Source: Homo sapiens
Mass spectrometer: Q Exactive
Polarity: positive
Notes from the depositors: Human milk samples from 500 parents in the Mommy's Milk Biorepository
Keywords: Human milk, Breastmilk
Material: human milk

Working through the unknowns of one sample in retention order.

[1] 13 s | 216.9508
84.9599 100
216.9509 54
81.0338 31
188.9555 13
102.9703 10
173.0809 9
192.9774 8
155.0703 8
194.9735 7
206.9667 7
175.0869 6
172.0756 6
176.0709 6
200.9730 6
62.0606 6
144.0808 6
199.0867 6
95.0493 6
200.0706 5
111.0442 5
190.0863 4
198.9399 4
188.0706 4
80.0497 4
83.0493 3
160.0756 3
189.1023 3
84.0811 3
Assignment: Losses from the precursor: CO to 188.9555.

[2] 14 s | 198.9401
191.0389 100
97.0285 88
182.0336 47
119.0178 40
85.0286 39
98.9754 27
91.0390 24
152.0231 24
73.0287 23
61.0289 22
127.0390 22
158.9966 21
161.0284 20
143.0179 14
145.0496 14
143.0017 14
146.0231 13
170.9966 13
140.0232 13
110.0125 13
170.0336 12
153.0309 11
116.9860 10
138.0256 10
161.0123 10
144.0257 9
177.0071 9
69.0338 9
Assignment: No annotation.

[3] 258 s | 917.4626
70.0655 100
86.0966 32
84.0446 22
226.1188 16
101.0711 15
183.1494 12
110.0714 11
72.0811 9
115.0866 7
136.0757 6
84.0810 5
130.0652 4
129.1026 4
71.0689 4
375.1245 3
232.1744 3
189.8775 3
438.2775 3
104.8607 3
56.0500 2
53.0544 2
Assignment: Fragments with one fitting formula: 136.0757 C8H10NO+, 115.0866 C5H11N2O+, 110.0714 C5H8N3+, 101.0711 C4H9N2O+, 86.0966 C5H12N+, 84.0446 C4H6NO+, 72.0811 C4H10N+, 70.0655 C4H8N+. Possible markers: 86.0966 (leucine or isoleucine immonium), 84.0446 (glutamate or glutamine fragment), 70.0655 (proline immonium).

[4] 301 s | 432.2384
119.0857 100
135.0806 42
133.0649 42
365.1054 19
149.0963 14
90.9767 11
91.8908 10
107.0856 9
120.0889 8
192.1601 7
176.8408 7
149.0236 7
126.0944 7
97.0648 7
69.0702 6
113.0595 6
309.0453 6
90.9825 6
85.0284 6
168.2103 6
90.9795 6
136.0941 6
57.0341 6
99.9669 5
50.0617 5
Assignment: Ion formula probably C24H34NO6+. Estimated probability 0.80.
Peaks:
- 57.0341 = C3H5O+
- 69.0702 = C5H9+
- 85.0284 = C4H5O2+
- 97.0648 = C6H9O+
- 107.0856 = C8H11+
- 113.0595 = C6H9O2+
- 119.0857 = C9H11+
- 133.0649 = C9H9O+
- 135.0806 = C9H11O+
- 149.0236 = C8H5O3+
- 149.0963 = C10H13O+
- 192.1601 = C9H22NO3+

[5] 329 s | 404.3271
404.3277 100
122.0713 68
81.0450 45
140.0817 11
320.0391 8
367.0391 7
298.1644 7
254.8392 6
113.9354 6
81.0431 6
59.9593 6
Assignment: Candidate ion formulas, none certain: C24H42N3O2+ (score 0.45, explains 51%). Fragments with one fitting formula: 140.0817 C6H10N3O+, 122.0713 C6H8N3+, 81.0450 C4H5N2+.

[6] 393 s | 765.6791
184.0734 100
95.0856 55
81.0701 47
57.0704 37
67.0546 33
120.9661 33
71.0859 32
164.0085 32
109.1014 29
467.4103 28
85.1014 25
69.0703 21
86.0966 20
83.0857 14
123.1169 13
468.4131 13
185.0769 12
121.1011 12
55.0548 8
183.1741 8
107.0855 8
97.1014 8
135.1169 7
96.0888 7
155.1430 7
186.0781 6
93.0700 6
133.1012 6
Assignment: Fragments with one fitting formula: 155.1430 C10H19O+, 135.1169 C10H15+, 133.1012 C10H13+, 123.1169 C9H15+, 121.1011 C9H13+, 109.1014 C8H13+, 107.0855 C8H11+, 97.1014 C7H13+, 95.0856 C7H11+, 93.0700 C7H9+, 86.0966 C5H12N+, 85.1014 C6H13+, 83.0857 C6H11+, 81.0701 C6H9+, 71.0859 C5H11+, 69.0703 C5H9+, 67.0546 C5H7+, 57.0704 C4H9+.
